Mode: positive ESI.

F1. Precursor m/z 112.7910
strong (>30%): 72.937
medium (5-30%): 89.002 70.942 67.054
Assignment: Reads as inorganic or metal-containing ion. (p = 0.65). Eluted at 44 s.

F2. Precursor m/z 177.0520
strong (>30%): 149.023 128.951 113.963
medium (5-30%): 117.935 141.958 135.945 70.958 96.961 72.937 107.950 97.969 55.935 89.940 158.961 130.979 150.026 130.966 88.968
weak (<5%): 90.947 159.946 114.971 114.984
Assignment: Best ion formula, uncertain: C8H10NaO3+. This spectrum alone may not be enough to confirm it. Some main peaks are unassigned, so the spectrum may be mixed. Eluted at 45 s.

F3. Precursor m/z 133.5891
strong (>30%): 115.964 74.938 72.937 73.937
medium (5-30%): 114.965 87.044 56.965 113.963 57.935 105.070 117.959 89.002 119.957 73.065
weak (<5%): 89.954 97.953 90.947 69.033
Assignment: Reads as inorganic or metal-containing ion. (p = 0.80). Eluted at 45 s.

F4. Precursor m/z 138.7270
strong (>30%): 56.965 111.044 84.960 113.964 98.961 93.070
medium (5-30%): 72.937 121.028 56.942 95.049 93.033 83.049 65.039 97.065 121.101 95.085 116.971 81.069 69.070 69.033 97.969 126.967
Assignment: Formula: undetermined. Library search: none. Eluted at 45 s.

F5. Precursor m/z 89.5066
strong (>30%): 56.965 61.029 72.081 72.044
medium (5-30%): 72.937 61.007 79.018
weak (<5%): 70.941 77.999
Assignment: Formula: undetermined. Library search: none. Eluted at 46 s.

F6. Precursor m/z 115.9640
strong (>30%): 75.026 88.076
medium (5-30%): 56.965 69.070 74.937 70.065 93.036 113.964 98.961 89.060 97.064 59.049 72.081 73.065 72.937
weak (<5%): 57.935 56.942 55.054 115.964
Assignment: Formula: undetermined. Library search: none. Eluted at 46 s.

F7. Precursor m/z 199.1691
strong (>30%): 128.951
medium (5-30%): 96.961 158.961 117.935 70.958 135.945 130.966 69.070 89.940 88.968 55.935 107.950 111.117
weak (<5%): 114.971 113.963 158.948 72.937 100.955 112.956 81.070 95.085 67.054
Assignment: Best ion formula, uncertain: C12H23O2+. Some main peaks are unassigned, so the spectrum may be mixed. Eluted at 47 s.

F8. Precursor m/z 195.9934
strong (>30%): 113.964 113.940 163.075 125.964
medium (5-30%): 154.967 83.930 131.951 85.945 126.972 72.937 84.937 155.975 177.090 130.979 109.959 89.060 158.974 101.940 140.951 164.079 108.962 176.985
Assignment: Reads as inorganic or metal-containing ion. (p = 0.80). Eluted at 48 s.

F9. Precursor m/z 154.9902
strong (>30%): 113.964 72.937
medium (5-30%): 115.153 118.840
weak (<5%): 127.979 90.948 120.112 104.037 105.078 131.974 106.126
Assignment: Reads as inorganic or metal-containing ion. (p = 0.80). Eluted at 49 s.

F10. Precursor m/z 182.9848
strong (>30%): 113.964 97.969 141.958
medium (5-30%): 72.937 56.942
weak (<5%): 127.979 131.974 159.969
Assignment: Reads as inorganic or metal-containing ion. (p = 0.80). Eluted at 50 s.

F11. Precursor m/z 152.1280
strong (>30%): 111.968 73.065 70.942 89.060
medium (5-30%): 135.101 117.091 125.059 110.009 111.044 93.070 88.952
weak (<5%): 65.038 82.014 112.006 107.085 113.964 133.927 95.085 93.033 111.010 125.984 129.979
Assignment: Ion formula C6H18NO3+; adduct and structure open. Some main peaks are unassigned, so the spectrum may be mixed. Eluted at 51 s.

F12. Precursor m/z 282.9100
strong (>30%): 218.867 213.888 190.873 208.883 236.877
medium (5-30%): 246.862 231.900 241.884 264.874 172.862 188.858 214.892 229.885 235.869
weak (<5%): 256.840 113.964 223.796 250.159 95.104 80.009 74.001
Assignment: Reads as inorganic or metal-containing ion. (p = 0.80). Eluted at 51 s.

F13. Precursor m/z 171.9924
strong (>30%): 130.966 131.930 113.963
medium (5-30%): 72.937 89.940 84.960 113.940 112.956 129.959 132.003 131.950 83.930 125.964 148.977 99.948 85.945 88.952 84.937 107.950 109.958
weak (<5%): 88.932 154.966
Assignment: Reads as inorganic or metal-containing ion. (p = 0.80). Eluted at 52 s.

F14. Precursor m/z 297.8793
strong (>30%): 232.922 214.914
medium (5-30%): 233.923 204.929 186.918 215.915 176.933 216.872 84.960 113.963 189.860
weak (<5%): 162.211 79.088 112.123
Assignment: Reads as inorganic or metal-containing ion. (p = 0.80). Eluted at 52 s.

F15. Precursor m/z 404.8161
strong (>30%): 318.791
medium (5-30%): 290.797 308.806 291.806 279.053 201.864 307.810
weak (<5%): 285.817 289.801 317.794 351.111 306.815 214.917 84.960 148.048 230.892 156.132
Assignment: Reads as inorganic or metal-containing ion. (p = 0.65). Eluted at 54 s.

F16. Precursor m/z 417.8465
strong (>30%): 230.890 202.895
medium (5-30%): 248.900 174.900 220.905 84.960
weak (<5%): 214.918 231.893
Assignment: Reads as inorganic or metal-containing ion. (p = 0.80). Eluted at 55 s.

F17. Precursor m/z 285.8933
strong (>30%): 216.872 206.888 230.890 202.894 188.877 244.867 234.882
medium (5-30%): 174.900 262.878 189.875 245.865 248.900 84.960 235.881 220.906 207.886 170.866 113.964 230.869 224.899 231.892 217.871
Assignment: Reads as inorganic or metal-containing ion. (p = 0.65). Eluted at 55 s.

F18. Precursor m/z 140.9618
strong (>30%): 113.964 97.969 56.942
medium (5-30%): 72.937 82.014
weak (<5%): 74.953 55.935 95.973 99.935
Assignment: Reads as inorganic or metal-containing ion. (p = 0.80). Eluted at 55 s.

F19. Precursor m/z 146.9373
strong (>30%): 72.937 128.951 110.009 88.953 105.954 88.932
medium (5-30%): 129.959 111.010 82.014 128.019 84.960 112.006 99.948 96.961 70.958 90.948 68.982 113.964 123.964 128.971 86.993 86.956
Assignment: Reads as inorganic or metal-containing ion. This scan alone may not settle the call. (p = 0.78). Eluted at 55 s.

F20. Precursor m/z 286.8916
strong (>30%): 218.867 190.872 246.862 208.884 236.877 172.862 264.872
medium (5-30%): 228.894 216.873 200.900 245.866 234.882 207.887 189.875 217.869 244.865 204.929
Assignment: Reads as inorganic or metal-containing ion. (p = 0.65). Eluted at 56 s.

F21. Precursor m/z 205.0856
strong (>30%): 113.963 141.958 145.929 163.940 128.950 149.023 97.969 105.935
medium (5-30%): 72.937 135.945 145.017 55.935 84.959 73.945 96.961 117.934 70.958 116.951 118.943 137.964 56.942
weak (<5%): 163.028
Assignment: Best ion formula, uncertain: C12H13O3+. Some main peaks are unassigned, so the spectrum may be mixed. Eluted at 57 s.

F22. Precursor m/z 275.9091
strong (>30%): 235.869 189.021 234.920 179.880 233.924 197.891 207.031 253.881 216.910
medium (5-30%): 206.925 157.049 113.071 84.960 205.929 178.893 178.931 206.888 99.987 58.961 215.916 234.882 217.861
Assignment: Reads as inorganic or metal-containing ion. (p = 0.65). Eluted at 58 s.

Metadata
Listed for the study as a whole: Aspergillaceae sp., Meruliaceae sp.
Instrument: Q Exactive Plus
Extract: 50/50 methanol/water
Material: unwetted wood shavings
Dataset: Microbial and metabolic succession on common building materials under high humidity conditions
